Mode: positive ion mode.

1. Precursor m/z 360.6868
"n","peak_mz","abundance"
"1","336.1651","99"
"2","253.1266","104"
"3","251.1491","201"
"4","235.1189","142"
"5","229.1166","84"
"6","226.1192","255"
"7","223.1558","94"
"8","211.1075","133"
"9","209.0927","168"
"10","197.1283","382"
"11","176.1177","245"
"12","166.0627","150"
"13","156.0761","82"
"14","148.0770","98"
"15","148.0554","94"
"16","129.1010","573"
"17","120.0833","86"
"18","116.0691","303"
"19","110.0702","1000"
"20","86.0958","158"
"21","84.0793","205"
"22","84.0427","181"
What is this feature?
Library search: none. No formula scored well. Low-mass fragments fit 116.0691 C5H10NO2+, 86.0958 C5H12N+, 84.0793 C5H10N+. Commonly read as 86.0958 (leucine or isoleucine immonium), 84.0793 (lysine or pipecolate immonium), though other structures fit. tR 142 s.

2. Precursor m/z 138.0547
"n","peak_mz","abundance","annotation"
"1","121.0461","82",""
"2","120.0441","960","C7H6NO+"
"3","119.9561","48",""
"4","114.9647","35",""
"5","113.9015","34",""
"6","111.0073","64",""
"7","106.0008","64",""
"8","99.0398","37",""
"9","96.9618","82",""
"10","93.0510","138",""
"11","92.0480","1000","C6H6N+"
"12","92.0213","43",""
"13","85.9374","38",""
"14","82.9310","37",""
"15","80.9427","54",""
"16","70.9239","31",""
What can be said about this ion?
Best ion formula, uncertain: C7H8NO2+. May be an in-source fragment. tR 143 s.

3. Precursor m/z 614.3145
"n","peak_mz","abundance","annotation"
"1","386.1662","369",""
"2","369.1768","329",""
"3","369.1390","213",""
"4","368.1595","244",""
"5","351.1660","183",""
"6","339.2026","168",""
"7","258.1063","413",""
"8","248.1121","171",""
"9","247.1100","1000",""
"10","241.0835","344",""
"11","240.1336","364","C11H18N3O3+"
"12","240.0972","189",""
"13","230.1118","287",""
"14","229.1553","581","C11H21N2O3+"
"15","223.0701","147",""
"16","222.1245","146","C11H16N3O2+"
"17","212.1036","252","C9H14N3O3+"
"18","209.0924","305","C10H13N2O3+"
"19","195.0750","208",""
"20","181.0964","161","C9H13N2O2+"
"21","150.0580","220",""
"22","129.1031","183","C6H13N2O+"
What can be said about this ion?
Likely formula C26H43N7O10 ([M+H]+, ion C26H44N7O10+). Likely class: Polypeptides. tR 146 s.

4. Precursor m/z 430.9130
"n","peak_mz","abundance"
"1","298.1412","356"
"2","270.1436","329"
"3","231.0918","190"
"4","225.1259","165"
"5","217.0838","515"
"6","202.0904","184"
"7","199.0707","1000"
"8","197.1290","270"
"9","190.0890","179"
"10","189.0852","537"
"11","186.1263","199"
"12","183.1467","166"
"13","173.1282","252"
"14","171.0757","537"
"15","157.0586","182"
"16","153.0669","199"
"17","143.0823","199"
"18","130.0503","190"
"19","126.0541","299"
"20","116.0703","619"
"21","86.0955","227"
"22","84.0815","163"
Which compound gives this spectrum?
Reads as inorganic or metal-containing ion. This scan alone may not settle the call. tR 111 s.

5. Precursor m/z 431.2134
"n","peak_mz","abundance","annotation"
"1","298.1396","403","C13H20N3O5+"
"2","245.1138","250","C10H17N2O5+"
"3","223.1086","246","C11H15N2O3+"
"4","217.0804","344",""
"5","215.1373","538","C10H19N2O3+"
"6","201.1214","338","C9H17N2O3+"
"7","201.0886","320","C8H13N2O4+"
"8","199.0709","731","C8H11N2O4+"
"9","197.1276","393","C10H17N2O2+"
"10","195.0819","240","C14H11O+"
"11","189.0886","426","C7H13N2O4+"
"12","187.1101","336",""
"13","185.1653","336","C10H21N2O+"
"14","173.1270","499","C8H17N2O2+"
"15","171.0760","1000","C7H11N2O3+"
"16","155.1205","242",""
"17","132.1004","289",""
"18","130.0471","259",""
"19","129.1013","666","C6H13N2O+"
"20","116.0706","509","C5H10NO2+"
"21","86.0940","521",""
"22","84.0432","340",""
Identity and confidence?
Likely formula C18H30N4O8 ([M+H]+, ion C18H31N4O8+). Likely class: Polypeptides. This scan alone may not settle the call. tR 118 s.
Ranked candidates for C18H30N4O8 [M+H]+: 0.20 CC(C)C(NC(=O)C(CCC(=O)O)NC(=O)C1CCCN1C(=O)C(N)CO)C(=O)O (in silico); 0.80 other

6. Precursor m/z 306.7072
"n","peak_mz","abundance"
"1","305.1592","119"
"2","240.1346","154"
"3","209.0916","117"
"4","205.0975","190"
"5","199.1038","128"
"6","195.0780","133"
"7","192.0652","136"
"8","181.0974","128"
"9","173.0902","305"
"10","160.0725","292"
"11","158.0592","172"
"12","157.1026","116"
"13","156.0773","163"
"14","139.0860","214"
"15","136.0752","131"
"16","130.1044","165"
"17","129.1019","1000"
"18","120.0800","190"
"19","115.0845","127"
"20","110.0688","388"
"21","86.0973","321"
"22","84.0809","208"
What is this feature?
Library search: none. No formula scored well. Low-mass fragments fit 86.0973 C5H12N+, 84.0809 C5H10N+. Commonly read as 86.0973 (leucine or isoleucine immonium), 84.0809 (lysine or pipecolate immonium), though other structures fit. tR 140 s.

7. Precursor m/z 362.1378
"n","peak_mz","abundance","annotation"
"1","335.0919","218",""
"2","333.0550","159",""
"3","317.0986","247",""
"4","299.0887","261",""
"5","219.0764","583","C11H11N2O3+"
"6","197.1301","192","C10H17N2O2+"
"7","174.0767","169","C7H12NO4+"
"8","171.0756","1000","C7H11N2O3+"
"9","166.0847","162","C9H12NO2+"
"10","159.0555","428","C9H7N2O+"
"11","158.0883","195",""
"12","153.0658","377","C7H9N2O2+"
"13","130.0825","242",""
"14","129.1009","255","C6H13N2O+"
"15","120.0791","327","C8H10N+"
"16","116.0699","896","C5H10NO2+"
"17","111.0551","169","C5H7N2O+"
"18","110.0702","263","C5H8N3+"
"19","104.0521","277","C4H10NS+"
"20","102.0530","197",""
"21","98.0196","204",""
"22","86.0968","188","C5H12N+"
Which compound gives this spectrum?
Tentatively Asp-Met-Pro, CSCCC(NC(=O)C(N)CC(=O)O)C(=O)N1CCCC1C(=O)O or a related isomer (C14H23N3O6S, [M+H]+). Likely class: Carboxylic acids and derivatives. This scan alone may not settle the call. tR 129 s.
Ranked candidates for C14H23N3O6S [M+H]+: 0.36 Asp-Met-Pro, CSCCC(NC(=O)C(N)CC(=O)O)C(=O)N1CCCC1C(=O)O; 0.04 Met-Asp-Pro, CSCCC(N)C(=O)NC(CC(=O)O)C(=O)N1CCCC1C(=O)O; 0.60 other

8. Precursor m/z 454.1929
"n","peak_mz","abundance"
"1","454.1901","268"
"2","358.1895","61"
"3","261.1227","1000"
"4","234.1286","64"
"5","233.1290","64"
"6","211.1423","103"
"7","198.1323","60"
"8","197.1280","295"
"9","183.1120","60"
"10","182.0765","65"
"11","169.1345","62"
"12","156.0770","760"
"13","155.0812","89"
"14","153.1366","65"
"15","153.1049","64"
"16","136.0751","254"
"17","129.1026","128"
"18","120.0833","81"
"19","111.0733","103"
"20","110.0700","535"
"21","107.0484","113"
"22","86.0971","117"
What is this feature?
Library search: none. No formula scored well. Low-mass fragments fit 86.0971 C5H12N+. tR 126 s.

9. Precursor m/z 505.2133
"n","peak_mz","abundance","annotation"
"1","280.0984","396","C17H14NO3+"
"2","261.1249","398",""
"3","245.0750","766",""
"4","244.1376","313",""
"5","243.1330","721",""
"6","227.0657","757","C9H11N2O5+"
"7","225.1217","250",""
"8","217.0822","548","C8H13N2O5+"
"9","201.1196","310",""
"10","199.0709","1000","C8H11N2O4+"
"11","197.1286","419","C10H17N2O2+"
"12","185.0542","225","C7H9N2O4+"
"13","181.0601","679","C8H9N2O3+"
"14","141.1013","277","C7H13N2O+"
"15","130.0523","238",""
"16","129.0999","285",""
"17","120.0807","301","C8H10N+"
"18","116.0708","255","C5H10NO2+"
"19","110.0695","234","C5H8N3+"
"20","102.0537","531",""
"21","86.0974","288","C5H12N+"
"22","84.0433","333",""
What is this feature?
Likely formula C20H32N4O11 ([M+H]+, ion C20H33N4O11+). This scan alone may not settle the call. tR 133 s.

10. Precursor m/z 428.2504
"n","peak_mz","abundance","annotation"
"1","428.2513","292","C19H34N5O6+ precursor"
"2","315.1711","233",""
"3","314.1705","681","C14H24N3O5+"
"4","217.1180","901","C9H17N2O4+"
"5","215.1405","214","C10H19N2O3+"
"6","211.1425","287",""
"7","201.0891","172",""
"8","199.0720","179","C8H11N2O4+"
"9","198.1322","197",""
"10","197.1286","931","C10H17N2O2+"
"11","196.1466","170",""
"12","187.1074","231","C8H15N2O3+"
"13","183.1492","667","C10H19N2O+"
"14","171.0775","271","C7H11N2O3+"
"15","169.1321","509",""
"16","155.1185","439","C8H15N2O+"
"17","129.1017","1000","C6H13N2O+"
"18","126.0537","184",""
"19","116.0698","217","C5H10NO2+"
"20","112.1110","245","C7H14N+"
"21","98.0946","186","C6H12N+"
"22","84.0805","236","C5H10N+"
Identity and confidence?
Likely formula C19H33N5O6 ([M+H]+, ion C19H34N5O6+). Likely class: Polypeptides. This scan alone may not settle the call. tR 126 s.
Ranked candidates for C19H33N5O6 [M+H]+: 0.12 CCC(C)C(NC(=O)C(C)N)C(=O)N1CCCC1C(=O)NC(CCC(N)=O)C(=O)O (in silico); 0.08 CC(C)CC(NC(=O)C(C)N)C(=O)N1CCCC1C(=O)NC(CCC(N)=O)C(=O)O (in silico); 0.80 other

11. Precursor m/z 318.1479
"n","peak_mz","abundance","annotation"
"1","188.0705","118","C11H10NO2+"
"2","187.1102","248",""
"3","175.0878","293","C10H11N2O+"
"4","174.1305","135",""
"5","173.1281","464","C8H17N2O2+"
"6","162.0652","125","C8H8N3O+"
"7","158.0628","131","C7H12NOS+"
"8","155.0830","152","C7H11N2O2+"
"9","148.0607","107","C5H10NO4+"
"10","142.0867","151","C7H12NO2+"
"11","131.0694","130",""
"12","130.0681","351","C6H12NS+"
"13","130.0479","151",""
"14","129.1019","126","C6H13N2O+"
"15","128.1084","198","C7H14NO+"
"16","120.0806","115","C8H10N+"
"17","116.0695","1000","C5H10NO2+"
"18","110.0697","142","C5H8N3+"
"19","104.0524","203","C4H10NS+"
"20","102.0530","227",""
"21","86.0982","227","C5H12N+"
"22","84.0461","145","C4H6NO+"
Annotation?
Best ion formula, uncertain: C13H24N3O4S+. The call may need more than this one scan. tR 136 s.
Ranked candidates for C13H23N3O4S [M+H]+: 0.27 Met-Ala-Pro, CSCCC(N)C(=O)NC(C)C(=O)N1CCCC1C(=O)O; 0.73 other

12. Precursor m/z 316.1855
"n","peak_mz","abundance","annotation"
"1","272.0808","81",""
"2","271.0730","124",""
"3","255.1073","75",""
"4","253.0870","89",""
"5","253.0606","95",""
"6","251.0438","75",""
"7","234.1233","84","C12H16N3O2+"
"8","227.0113","103",""
"9","197.1275","79","C10H17N2O2+"
"10","173.1277","1000","C8H17N2O2+"
"11","159.0900","97","C10H11N2+"
"12","149.0592","97","C9H9O2+"
"13","148.0591","141","C5H10NO4+"
"14","142.0874","202","C7H12NO2+"
"15","130.0649","149","C9H8N+"
"16","129.1036","134","C6H13N2O+"
"17","128.1067","262","C7H14NO+"
"18","120.0764","72","C3H10N3O2+"
"19","116.0697","421","C5H10NO2+"
"20","110.0717","162","C5H8N3+"
"21","101.0705","135","C4H9N2O+"
"22","86.0960","266","C5H12N+"
Annotation?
Likely formula C14H25N3O5 ([M+H]+, ion C14H26N3O5+). This scan alone may not settle the call. tR 131 s.

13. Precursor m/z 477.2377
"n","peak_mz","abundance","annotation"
"1","251.0800","131",""
"2","249.0898","144",""
"3","242.1516","192",""
"4","230.1574","205",""
"5","229.1542","1000","C11H21N2O3+"
"6","214.0516","452",""
"7","201.1211","141",""
"8","198.1209","130",""
"9","183.1165","165","C14H15+"
"10","159.0791","186",""
"11","157.0960","473","C7H13N2O2+"
"12","156.0769","177","C6H10N3O2+"
"13","152.0670","131",""
"14","151.0625","462","C6H7N4O+"
"15","150.0530","272",""
"16","144.0813","157","C10H10N+"
"17","143.1148","133",""
"18","130.0475","167",""
"19","129.1035","238","C6H13N2O+"
"20","113.0693","149","C5H9N2O+"
"21","86.0964","215","C5H12N+"
"22","84.0429","247",""
What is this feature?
Likely formula C20H36N4O7S ([M+H]+, ion C20H37N4O7S+). Likely class: Polypeptides. This scan alone may not settle the call. tR 144 s.
Ranked candidates for C20H36N4O7S [M+H]+: 0.07 CCC(C)C(NC(=O)C1CCCN1C(=O)C(CCS(C)=O)NC(=O)C(N)C(C)O)C(=O)O (in silico); 0.03 CC(C)CC(NC(=O)C1CCCN1C(=O)C(CCS(C)=O)NC(=O)C(N)C(C)O)C(=O)O (in silico); 0.90 other

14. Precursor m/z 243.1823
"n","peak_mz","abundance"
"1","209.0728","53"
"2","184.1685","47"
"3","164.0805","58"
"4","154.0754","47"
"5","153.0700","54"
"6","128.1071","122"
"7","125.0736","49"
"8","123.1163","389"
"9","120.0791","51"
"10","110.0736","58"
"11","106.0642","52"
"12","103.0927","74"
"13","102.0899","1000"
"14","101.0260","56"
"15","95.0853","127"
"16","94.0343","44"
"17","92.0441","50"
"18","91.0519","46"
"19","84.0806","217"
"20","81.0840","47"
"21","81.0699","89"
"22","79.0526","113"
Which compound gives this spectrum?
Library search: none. Formula candidates: C11H23N4O2+ 0.11. Low-mass fragments fit 84.0806 C5H10N+. Commonly read as 84.0806 (lysine or pipecolate immonium), though other structures fit. tR 140 s.

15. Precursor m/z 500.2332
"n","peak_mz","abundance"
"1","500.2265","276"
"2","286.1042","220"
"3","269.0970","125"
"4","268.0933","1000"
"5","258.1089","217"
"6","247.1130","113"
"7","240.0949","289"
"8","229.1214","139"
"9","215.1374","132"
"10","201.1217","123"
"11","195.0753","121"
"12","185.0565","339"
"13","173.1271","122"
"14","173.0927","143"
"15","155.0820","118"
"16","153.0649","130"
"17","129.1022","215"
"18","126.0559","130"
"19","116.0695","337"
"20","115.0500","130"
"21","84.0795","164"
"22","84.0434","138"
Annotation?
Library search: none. No formula scored well. Low-mass fragments fit 116.0695 C5H10NO2+, 84.0795 C5H10N+. Commonly read as 84.0795 (lysine or pipecolate immonium), though other structures fit. tR 149 s.

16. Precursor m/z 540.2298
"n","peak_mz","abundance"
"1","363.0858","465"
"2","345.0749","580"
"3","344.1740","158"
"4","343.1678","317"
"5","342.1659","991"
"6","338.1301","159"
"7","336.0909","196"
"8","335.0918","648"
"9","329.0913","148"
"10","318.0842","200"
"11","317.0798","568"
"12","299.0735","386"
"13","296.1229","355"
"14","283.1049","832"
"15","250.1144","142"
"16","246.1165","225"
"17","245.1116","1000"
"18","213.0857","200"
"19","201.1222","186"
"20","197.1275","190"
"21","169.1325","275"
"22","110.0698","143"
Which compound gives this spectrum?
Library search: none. No formula scored well. tR 130 s.

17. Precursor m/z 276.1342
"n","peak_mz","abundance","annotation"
"1","231.1142","167","C13H15N2O2+"
"2","230.1260","59",""
"3","187.0927","48",""
"4","186.0922","215","C12H12NO+"
"5","185.1024","55",""
"6","184.0751","46","C12H10NO+"
"7","178.9755","44",""
"8","176.1048","60","C6H14N3O3+"
"9","175.1199","82",""
"10","166.0604","75","C7H8N3O2+"
"11","156.0754","64","C6H10N3O2+"
"12","146.0548","43","C4H8N3O3+"
"13","144.0844","82",""
"14","139.9986","56",""
"15","130.0637","74","C9H8N+"
"16","121.0848","94",""
"17","120.0805","1000","C8H10N+"
"18","118.0640","71","C8H8N+"
"19","110.0715","115","C5H8N3+"
"20","103.0566","91",""
"21","85.0479","44",""
"22","84.0435","80","C4H6NO+"
Best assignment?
Tentatively Cyclo(S-Phe-S-Gln), NC(=O)CCC1NC(=O)C(Cc2ccccc2)NC1=O or a related isomer (C14H17N3O3, [M+H]+). Likely class: Carboxylic acids and derivatives. This scan alone may not settle the call. tR 114 s.
Ranked candidates for C14H17N3O3 [M+H]+: 0.61 Cyclo(S-Phe-S-Gln), NC(=O)CCC1NC(=O)C(Cc2ccccc2)NC1=O; 0.39 other

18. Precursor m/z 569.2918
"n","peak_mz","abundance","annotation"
"1","569.2932","961","C25H41N6O9+ precursor"
"2","552.2673","158","C25H38N5O9+"
"3","472.2381","294","C20H34N5O8+"
"4","455.2191","110","C20H31N4O8+"
"5","437.2388","173",""
"6","409.2435","137",""
"7","340.1848","201",""
"8","324.1547","415",""
"9","246.1428","141","C10H20N3O4+"
"10","243.1318","111",""
"11","228.1067","87",""
"12","227.1031","1000",""
"13","215.1374","172",""
"14","199.1068","341","C9H15N2O3+"
"15","197.1274","110","C10H17N2O2+"
"16","195.1119","149","C10H15N2O2+"
"17","187.1085","164","C8H15N2O3+"
"18","167.1174","94","C9H15N2O+"
"19","133.0615","146","C4H9N2O3+"
"20","126.0540","93","C6H8NO2+"
"21","110.0698","97","C5H8N3+"
"22","98.0597","100","C5H8NO+"
What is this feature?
Likely formula C25H40N6O9 ([M+H]+, ion C25H41N6O9+). Likely class: Polypeptides. tR 135 s.
Ranked candidates for C25H40N6O9 [M+H]+: 0.20 CCC(C)C(NC(=O)C(CCC(=O)O)NC(=O)C1CCCN1C(=O)C1CCCN1)C(=O)NC(CC(N)=O)C(=O)O; 0.04 CC(C)CC(NC(=O)C(CCC(=O)O)NC(=O)C1CCCN1C(=O)C1CCCN1)C(=O)NC(CC(N)=O)C(=O)O (in silico); 0.76 other

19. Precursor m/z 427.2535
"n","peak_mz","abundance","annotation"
"1","427.2568","164","C20H35N4O6+ precursor"
"2","314.1701","367","C14H24N3O5+"
"3","235.1532","203",""
"4","233.1460","159",""
"5","218.1148","143","C8H16N3O4+"
"6","217.1183","686","C9H17N2O4+"
"7","217.0777","183","C15H9N2+"
"8","213.1229","180","C10H17N2O3+"
"9","211.1423","349",""
"10","197.1274","236","C10H17N2O2+"
"11","195.1114","232","C10H15N2O2+"
"12","187.1069","280","C8H15N2O3+"
"13","186.1245","159","C8H16N3O2+"
"14","184.1511","179",""
"15","183.1488","1000","C10H19N2O+"
"16","180.0746","192",""
"17","157.1302","163",""
"18","129.1010","811","C6H13N2O+"
"19","126.0532","197",""
"20","102.0514","150",""
"21","86.0964","138","C5H12N+"
"22","84.0787","421",""
What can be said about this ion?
Likely formula C20H34N4O6 ([M+H]+, ion C20H35N4O6+). This scan alone may not settle the call. tR 120 s.

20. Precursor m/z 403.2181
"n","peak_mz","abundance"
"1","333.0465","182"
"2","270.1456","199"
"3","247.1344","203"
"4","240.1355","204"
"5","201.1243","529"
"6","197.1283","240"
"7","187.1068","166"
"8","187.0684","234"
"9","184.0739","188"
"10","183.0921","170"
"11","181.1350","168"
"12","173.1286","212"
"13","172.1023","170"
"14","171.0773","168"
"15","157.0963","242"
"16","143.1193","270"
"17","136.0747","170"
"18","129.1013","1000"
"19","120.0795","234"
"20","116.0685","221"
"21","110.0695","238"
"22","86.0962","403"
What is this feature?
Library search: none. No formula scored well. Low-mass fragments fit 86.0962 C5H12N+. tR 144 s.

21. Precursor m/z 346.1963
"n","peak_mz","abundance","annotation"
"1","277.0259","394",""
"2","259.1104","219",""
"3","247.1304","151","C10H19N2O5+"
"4","233.1141","352","C9H17N2O5+"
"5","229.1532","183","C11H21N2O3+"
"6","229.1191","360","C10H17N2O4+"
"7","201.1240","559","C9H17N2O3+"
"8","187.1093","161","C8H15N2O3+"
"9","184.1131","194",""
"10","183.1123","1000","C9H15N2O2+"
"11","156.1001","153",""
"12","155.0923","197",""
"13","146.1027","156",""
"14","138.0874","192","C3H12N3O3+"
"15","129.1010","241","C6H13N2O+"
"16","126.0552","202","C6H8NO2+"
"17","108.0800","177","C7H10N+"
"18","102.1037","158","C4H12N3+"
"19","102.0548","336","C4H8NO2+"
"20","95.0607","163","C5H7N2+"
"21","84.0828","192",""
"22","84.0434","265","C4H6NO+"
Annotation?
Likely formula C15H27N3O6 ([M+H]+, ion C15H28N3O6+). This scan alone may not settle the call. tR 117 s.
Ranked candidates for C15H27N3O6 [M+H]+: 0.30 Glu-Val-Val, CC(C)C(NC(=O)C(NC(=O)C(N)CCC(=O)O)C(C)C)C(=O)O; 0.70 other

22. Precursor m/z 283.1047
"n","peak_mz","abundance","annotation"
"1","246.1357","177",""
"2","213.0843","228",""
"3","206.0754","236",""
"4","197.1315","270",""
"5","174.0544","340",""
"6","169.0956","177",""
"7","161.0437","173",""
"8","160.0744","295",""
"9","156.0767","215",""
"10","152.0598","251",""
"11","146.0633","424",""
"12","142.1271","215",""
"13","129.1032","276","C6H13N2O+"
"14","120.0794","329",""
"15","120.0476","228",""
"16","116.0699","515","C5H10NO2+"
"17","110.0710","1000",""
"18","101.0627","169",""
"19","98.0598","329","C5H8NO+"
"20","95.0510","238","C6H7O+"
"21","93.0442","181",""
"22","87.1059","181",""
What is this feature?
[M+Na]+ of C14H16N2O3; probably cyclo(tyrosyl-prolyl), O=C1NC(Cc2ccc(O)cc2)C(=O)N2CCCC12 or a near isomer. Likely class: Carboxylic acids and derivatives. Another ion of the same compound would help confirm this. tR 132 s.

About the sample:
Source given for the study: environmental samples
MS platform: maXis
Preparation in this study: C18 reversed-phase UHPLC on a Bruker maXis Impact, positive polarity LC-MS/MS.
Run details: material: bacterial isolate; setting: cave
Dataset: Cave Bacteria Metabolic Profiling
